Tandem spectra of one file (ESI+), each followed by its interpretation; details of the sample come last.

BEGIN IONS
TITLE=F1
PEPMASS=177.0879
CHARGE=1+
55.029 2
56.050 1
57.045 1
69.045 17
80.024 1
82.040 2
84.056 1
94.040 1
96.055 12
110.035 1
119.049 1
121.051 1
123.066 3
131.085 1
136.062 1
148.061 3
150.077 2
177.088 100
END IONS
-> C7H9N6+; most likely C7H8N6 as [M+H]+. No structure assigned. (p = 0.75). tR 4.3 min.
Peaks: 177.088: C7H9N6+ precursor; 150.077: C6H8N5+ (HCN lost); 148.061: C6H6N5+ (CH3N lost); 136.062: C5H6N5+ (C2H3N lost); 123.066: C5H7N4+ (C2H2N2 lost); 121.051: C5H5N4+ (C2H4N2 lost); 96.055: C4H6N3+ (C3H3N3 lost); 94.040: C4H4N3+ (C3H5N3 lost); 84.056: C3H6N3+ (C4H3N3 lost); 82.040: C3H4N3+ (C4H5N3 lost); 80.024: C3H2N3+ (C4H7N3 lost); 69.045: C3H5N2+; 57.045: C2H5N2+; 56.050: C3H6N+; 55.029: C2H3N2+

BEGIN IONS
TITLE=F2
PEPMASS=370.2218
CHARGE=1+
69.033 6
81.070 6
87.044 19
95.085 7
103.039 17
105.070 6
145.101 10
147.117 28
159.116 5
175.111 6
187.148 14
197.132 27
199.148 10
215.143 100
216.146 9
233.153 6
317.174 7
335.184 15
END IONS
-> Best ion formula, uncertain: C19H32NO6+. (p = 0.56). tR 4.3 min.
Peaks: 335.184: C19H27O5+ (H2O + NH3 lost); 317.174: C19H25O4+ (2 H2O + NH3 lost); 233.153: C15H21O2+; 199.148: C15H19+; 197.132: C15H17+; 187.148: C14H19+; 175.111: C12H15O+; 159.116: C12H15+; 147.117: C11H15+; 145.101: C11H13+; 105.070: C8H9+; 103.039: C4H7O3+; 95.085: C7H11+; 87.044: C4H7O2+; 81.070: C6H9+; 69.033: C4H5O+

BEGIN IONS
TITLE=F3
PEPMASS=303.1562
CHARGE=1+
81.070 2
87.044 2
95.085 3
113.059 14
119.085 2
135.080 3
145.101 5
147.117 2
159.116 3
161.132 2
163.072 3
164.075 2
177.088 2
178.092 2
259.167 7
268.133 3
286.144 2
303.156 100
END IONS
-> C16H24NaO4+; most likely C16H24O4 as [M+Na]+. No structure assigned. (p = 0.82). tR 4.4 min.
Peaks: 303.156: C16H24NaO4+ precursor; 259.167: C15H24NaO2+ (CO2 lost); 177.088: C9H14NaO2+; 163.072: C8H12NaO2+; 161.132: C12H17+; 159.116: C12H15+; 147.117: C11H15+; 145.101: C11H13+; 135.080: C9H11O+; 119.085: C9H11+; 113.059: C6H9O2+; 95.085: C7H11+; 87.044: C4H7O2+; 81.070: C6H9+

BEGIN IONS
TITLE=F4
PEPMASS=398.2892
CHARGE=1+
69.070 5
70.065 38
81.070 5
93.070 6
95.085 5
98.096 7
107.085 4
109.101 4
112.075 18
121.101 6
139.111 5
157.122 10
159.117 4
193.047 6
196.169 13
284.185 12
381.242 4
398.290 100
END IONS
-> Best ion formula, uncertain: C22H40NO5+. (p = 0.81). tR 4.4 min.
Peaks: 398.290: C22H40NO5+ precursor; 284.185: C15H26NO4+; 196.169: C12H22NO+; 159.117: C12H15+; 157.122: C9H17O2+; 139.111: C9H15O+; 112.075: C6H10NO+; 109.101: C8H13+; 107.085: C8H11+; 98.096: C6H12N+; 95.085: C7H11+; 93.070: C7H9+; 81.070: C6H9+; 70.065: C4H8N+; 69.070: C5H9+

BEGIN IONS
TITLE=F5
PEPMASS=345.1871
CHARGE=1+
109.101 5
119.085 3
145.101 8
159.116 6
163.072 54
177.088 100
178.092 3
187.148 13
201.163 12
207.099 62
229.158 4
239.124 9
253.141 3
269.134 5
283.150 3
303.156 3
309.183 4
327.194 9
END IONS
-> Best ion formula, uncertain: C13H25N6O5+. This ion alone may not settle the call. (p = 0.87). tR 4.4 min.
Peaks: 239.124: C9H15N6O2+; 177.088: C7H9N6+; 163.072: C6H7N6+; 109.101: C8H13+

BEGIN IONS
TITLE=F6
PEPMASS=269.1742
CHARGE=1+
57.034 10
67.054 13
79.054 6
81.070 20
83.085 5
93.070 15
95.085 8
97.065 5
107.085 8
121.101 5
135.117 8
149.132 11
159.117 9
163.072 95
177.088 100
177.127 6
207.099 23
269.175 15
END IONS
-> Best ion formula, uncertain: C15H25O4+. Some main peaks are unassigned, so the spectrum may be mixed. tR 4.4 min.

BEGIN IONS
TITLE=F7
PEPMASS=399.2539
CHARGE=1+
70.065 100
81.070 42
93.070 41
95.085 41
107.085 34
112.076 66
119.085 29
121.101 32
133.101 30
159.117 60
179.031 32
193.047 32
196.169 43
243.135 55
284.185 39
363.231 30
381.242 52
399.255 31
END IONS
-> Neutral losses: H2O to 381.242. Low-mass fragments fit 159.117 C12H15+, 133.101 C10H13+, 119.085 C9H11+, 112.076 C6H10NO+, 107.085 C8H11+, 95.085 C7H11+, 93.070 C7H9+, 81.070 C6H9+, 70.065 C4H8N+. Formula: undetermined. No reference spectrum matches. tR 4.4 min.

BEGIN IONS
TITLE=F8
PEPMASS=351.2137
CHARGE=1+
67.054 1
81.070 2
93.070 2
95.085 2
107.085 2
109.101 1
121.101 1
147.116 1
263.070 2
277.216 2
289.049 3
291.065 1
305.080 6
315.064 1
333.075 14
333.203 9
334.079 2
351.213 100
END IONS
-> C18H32NaO5+; most likely C18H32O5 as [M+Na]+. No structure assigned. tR 4.4 min.

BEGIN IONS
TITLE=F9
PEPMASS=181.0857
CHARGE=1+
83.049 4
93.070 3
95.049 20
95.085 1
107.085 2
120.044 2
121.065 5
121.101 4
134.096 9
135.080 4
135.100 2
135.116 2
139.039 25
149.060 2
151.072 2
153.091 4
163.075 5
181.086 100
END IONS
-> C10H13O3+; most likely C10H12O3 as [M+H]+. No structure assigned. (p = 0.77). tR 4.4 min.
Peaks: 181.086: C10H13O3+ precursor; 163.075: C10H11O2+ (H2O lost); 153.091: C9H13O2+ (CO lost); 149.060: C9H9O2+ (CH4O lost); 139.039: C7H7O3+ (C3H6 lost); 135.080: C9H11O+ (CH2O2 lost); 121.065: C8H9O+ (C2H4O2 lost); 107.085: C8H11+ (C2H2O3 lost); 95.085: C7H11+ (C3H2O3 lost); 95.049: C6H7O+ (C4H6O2 lost); 93.070: C7H9+ (C3H4O3 lost); 83.049: C5H7O+ (C5H6O2 lost)

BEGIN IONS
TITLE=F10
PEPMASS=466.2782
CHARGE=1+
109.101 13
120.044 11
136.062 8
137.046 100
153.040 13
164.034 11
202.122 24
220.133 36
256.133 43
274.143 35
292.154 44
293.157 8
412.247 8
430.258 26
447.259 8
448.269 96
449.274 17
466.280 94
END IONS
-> Best ion formula, uncertain: C25H40NO7+. This scan alone may not settle the call. (p = 0.85). tR 4.4 min.
Peaks: 466.280: C25H40NO7+ precursor; 448.269: C25H38NO6+ (H2O lost); 430.258: C25H36NO5+ (2 H2O lost); 412.247: C25H34NO4+ (3 H2O lost); 292.154: C16H22NO4+; 274.143: C16H20NO3+; 256.133: C16H18NO2+; 220.133: C13H18NO2+; 202.122: C13H16NO+; 164.034: C8H6NO3+; 120.044: C7H6NO+; 109.101: C8H13+

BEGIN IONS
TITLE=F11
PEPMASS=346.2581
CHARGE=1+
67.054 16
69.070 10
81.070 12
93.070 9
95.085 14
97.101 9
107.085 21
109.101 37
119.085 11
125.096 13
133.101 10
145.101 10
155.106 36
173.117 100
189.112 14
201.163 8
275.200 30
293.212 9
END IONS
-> C18H36NO5+; most likely C18H32O5 as [M+NH4]+. No structure assigned. Class: Fatty Acyls. (p = 0.84). tR 4.4 min.
Peaks: 275.200: C18H27O2+ (H9NO3 lost); 201.163: C15H21+; 189.112: C9H17O4+; 173.117: C9H17O3+; 155.106: C9H15O2+; 145.101: C11H13+; 133.101: C10H13+; 125.096: C8H13O+; 119.085: C9H11+; 109.101: C8H13+; 107.085: C8H11+; 97.101: C7H13+; 95.085: C7H11+; 93.070: C7H9+; 81.070: C6H9+; 69.070: C5H9+; 67.054: C5H7+

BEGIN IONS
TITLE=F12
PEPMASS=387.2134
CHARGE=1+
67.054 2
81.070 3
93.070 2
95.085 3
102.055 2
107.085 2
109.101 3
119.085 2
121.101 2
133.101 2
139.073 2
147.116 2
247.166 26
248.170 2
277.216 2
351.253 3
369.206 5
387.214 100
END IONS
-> Best ion formula, uncertain: C21H32NaO5+. (p = 0.85). tR 4.4 min.
Peaks: 387.214: C21H32NaO5+ precursor; 277.216: C18H29O2+; 247.166: C14H24NaO2+; 147.116: C11H15+; 139.073: C6H12NaO2+; 133.101: C10H13+; 119.085: C9H11+; 109.101: C8H13+; 107.085: C8H11+; 95.085: C7H11+; 93.070: C7H9+; 81.070: C6H9+; 67.054: C5H7+

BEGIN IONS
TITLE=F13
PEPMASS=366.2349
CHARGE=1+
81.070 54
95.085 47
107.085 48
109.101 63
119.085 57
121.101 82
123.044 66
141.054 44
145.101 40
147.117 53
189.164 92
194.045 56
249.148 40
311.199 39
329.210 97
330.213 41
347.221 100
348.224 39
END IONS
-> C21H33O5+; most likely C21H32O5 as [M+H]+. No structure assigned. The selected precursor is its M+1 isotope peak. (p = 0.90). tR 4.4 min.

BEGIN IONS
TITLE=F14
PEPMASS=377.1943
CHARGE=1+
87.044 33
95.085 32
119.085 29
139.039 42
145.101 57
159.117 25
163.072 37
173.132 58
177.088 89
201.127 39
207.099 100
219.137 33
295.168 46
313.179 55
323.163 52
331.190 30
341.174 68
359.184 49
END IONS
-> Best ion formula, uncertain: C21H29O6+. (p = 0.67). tR 4.4 min.
Peaks: 359.184: C21H27O5+ (H2O lost); 341.174: C21H25O4+ (2 H2O lost); 331.190: C20H27O4+ (CH2O2 lost); 323.163: C21H23O3+ (3 H2O lost); 313.179: C20H25O3+ (CH2O2 + H2O lost); 295.168: C20H23O2+ (CH6O4 lost); 219.137: C14H19O2+; 201.127: C14H17O+; 173.132: C13H17+; 159.117: C12H15+; 145.101: C11H13+; 139.039: C7H7O3+; 119.085: C9H11+; 95.085: C7H11+; 87.044: C4H7O2+

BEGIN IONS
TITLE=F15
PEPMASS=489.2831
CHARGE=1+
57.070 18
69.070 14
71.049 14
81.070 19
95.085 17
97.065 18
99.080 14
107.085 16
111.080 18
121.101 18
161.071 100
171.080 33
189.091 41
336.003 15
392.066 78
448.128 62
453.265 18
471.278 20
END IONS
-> Best ion formula, uncertain: C28H41O7+. This scan alone may not settle the call. (p = 0.73). tR 4.4 min.
Peaks: 189.091: C12H13O2+; 171.080: C12H11O+; 111.080: C7H11O+; 107.085: C8H11+; 99.080: C6H11O+; 97.065: C6H9O+; 95.085: C7H11+; 81.070: C6H9+; 71.049: C4H7O+; 69.070: C5H9+; 57.070: C4H9+

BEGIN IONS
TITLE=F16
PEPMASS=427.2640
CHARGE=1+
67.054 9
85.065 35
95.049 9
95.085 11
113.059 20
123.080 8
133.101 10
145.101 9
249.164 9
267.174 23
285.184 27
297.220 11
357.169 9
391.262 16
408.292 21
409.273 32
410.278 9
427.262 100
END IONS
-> Low-mass fragments fit 145.101 C11H13+, 133.101 C10H13+, 123.080 C8H11O+, 113.059 C6H9O2+, 95.085 C7H11+, 95.049 C6H7O+, 85.065 C5H9O+, 67.054 C5H7+. Formula: undetermined. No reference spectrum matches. tR 4.4 min.

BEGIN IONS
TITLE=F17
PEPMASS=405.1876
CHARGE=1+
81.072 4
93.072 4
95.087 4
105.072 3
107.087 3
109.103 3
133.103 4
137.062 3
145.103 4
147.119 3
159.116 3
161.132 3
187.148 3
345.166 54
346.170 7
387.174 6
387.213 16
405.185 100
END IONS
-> Best ion formula, uncertain: C20H30NaO7+. This scan alone may not settle the call. (p = 0.88). tR 4.4 min.
Peaks: 405.185: C20H30NaO7+ precursor; 345.166: C18H26NaO5+ (C2H4O2 lost); 187.148: C14H19+; 161.132: C12H17+; 159.116: C12H15+

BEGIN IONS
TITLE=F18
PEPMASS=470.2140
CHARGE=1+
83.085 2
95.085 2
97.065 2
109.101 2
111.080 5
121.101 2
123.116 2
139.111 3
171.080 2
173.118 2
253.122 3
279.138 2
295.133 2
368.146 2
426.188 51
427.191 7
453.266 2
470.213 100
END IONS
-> Best ion formula, uncertain: C24H33NNaO7+. This scan alone may not settle the call. (p = 0.80). tR 4.5 min.
Peaks: 470.213: C24H33NNaO7+ precursor; 426.188: C22H29NNaO6+ (C2H4O lost); 368.146: C19H23NNaO5+; 279.138: C19H19O2+; 253.122: C17H17O2+; 173.118: C9H17O3+; 139.111: C9H15O+; 123.116: C9H15+; 111.080: C7H11O+; 83.085: C6H11+

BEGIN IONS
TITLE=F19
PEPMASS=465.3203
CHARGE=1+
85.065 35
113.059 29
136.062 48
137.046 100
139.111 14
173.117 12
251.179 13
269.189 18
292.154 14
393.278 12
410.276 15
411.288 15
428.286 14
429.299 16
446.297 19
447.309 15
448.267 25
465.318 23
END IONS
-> Best ion formula, uncertain: C27H45O6+. tR 4.5 min.

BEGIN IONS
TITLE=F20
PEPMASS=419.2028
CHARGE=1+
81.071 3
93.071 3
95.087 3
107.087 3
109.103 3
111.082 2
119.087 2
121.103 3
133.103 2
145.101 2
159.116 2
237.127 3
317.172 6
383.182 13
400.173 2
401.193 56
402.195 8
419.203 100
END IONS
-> C21H32NaO7+; most likely C21H32O7 as [M+Na]+. No structure assigned. This scan alone may not settle the call. (p = 0.89). tR 4.5 min.
Peaks: 419.203: C21H32NaO7+ precursor; 401.193: C21H30NaO6+ (H2O lost); 317.172: C17H26NaO4+

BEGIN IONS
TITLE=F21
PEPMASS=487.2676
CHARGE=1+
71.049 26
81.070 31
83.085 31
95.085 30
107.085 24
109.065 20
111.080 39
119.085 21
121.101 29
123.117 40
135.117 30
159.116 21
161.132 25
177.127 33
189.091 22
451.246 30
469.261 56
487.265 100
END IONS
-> Neutral losses: 2 H2O to 451.246. Low-mass fragments fit 161.132 C12H17+, 159.116 C12H15+, 135.117 C10H15+, 123.117 C9H15+, 119.085 C9H11+, 111.080 C7H11O+, 109.065 C7H9O+, 107.085 C8H11+, 95.085 C7H11+, 83.085 C6H11+, 81.070 C6H9+, 71.049 C4H7O+. Formula: undetermined. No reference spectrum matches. tR 4.5 min.

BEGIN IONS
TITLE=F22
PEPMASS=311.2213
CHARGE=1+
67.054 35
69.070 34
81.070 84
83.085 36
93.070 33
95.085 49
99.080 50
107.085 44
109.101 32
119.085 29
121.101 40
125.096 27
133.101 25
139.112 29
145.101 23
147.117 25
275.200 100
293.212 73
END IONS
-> Neutral losses: H2O to 293.212, 2 H2O to 275.200. Low-mass fragments fit 147.117 C11H15+, 139.112 C9H15O+, 133.101 C10H13+, 125.096 C8H13O+, 119.085 C9H11+, 109.101 C8H13+, 107.085 C8H11+, 99.080 C6H11O+, 95.085 C7H11+, 93.070 C7H9+, 83.085 C6H11+, 81.070 C6H9+, 69.070 C5H9+, 67.054 C5H7+. Formula: undetermined. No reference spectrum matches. tR 4.5 min.

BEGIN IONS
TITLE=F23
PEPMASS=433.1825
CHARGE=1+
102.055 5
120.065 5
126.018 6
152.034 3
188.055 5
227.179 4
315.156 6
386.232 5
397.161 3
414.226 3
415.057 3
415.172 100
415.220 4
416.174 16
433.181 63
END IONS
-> Best ion formula, uncertain: C21H30NaO8+. (p = 0.73). tR 4.5 min.
Peaks: 433.181: C21H30NaO8+ precursor; 415.172: C21H28NaO7+ (H2O lost); 315.156: C17H24NaO4+

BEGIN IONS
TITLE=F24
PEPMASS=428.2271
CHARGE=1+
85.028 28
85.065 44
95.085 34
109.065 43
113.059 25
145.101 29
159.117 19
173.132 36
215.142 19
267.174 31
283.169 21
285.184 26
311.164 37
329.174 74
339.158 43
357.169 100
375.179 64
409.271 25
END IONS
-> C21H34NO8+; most likely C21H30O8 as [M+NH4]+. No structure assigned. (p = 0.89). tR 4.5 min.
Peaks: 375.179: C21H27O6+ (2 H2O + NH3 lost); 357.169: C21H25O5+ (H9NO3 lost); 339.158: C21H23O4+ (H11NO4 lost); 329.174: C20H25O4+ (CH9NO4 lost); 311.164: C20H23O3+; 285.184: C19H25O2+; 283.169: C19H23O2+; 267.174: C19H23O+; 215.142: C15H19O+; 173.132: C13H17+; 159.117: C12H15+; 145.101: C11H13+; 113.059: C6H9O2+; 109.065: C7H9O+; 95.085: C7H11+; 85.065: C5H9O+; 85.028: C4H5O2+

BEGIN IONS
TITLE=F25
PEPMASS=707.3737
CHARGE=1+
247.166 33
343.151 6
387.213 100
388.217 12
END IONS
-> Formula candidates: C39H56NaO10+ (94% of fragment height). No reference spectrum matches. tR 4.5 min.

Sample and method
Source: Alternaria
Mass spectrometer: Q Exactive
Material: fungal culture extract
Method: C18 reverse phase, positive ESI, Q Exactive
Time: 3 weeks
Extract: ethyl acetate
Title: Chemical and Genetic Fungal Diversity
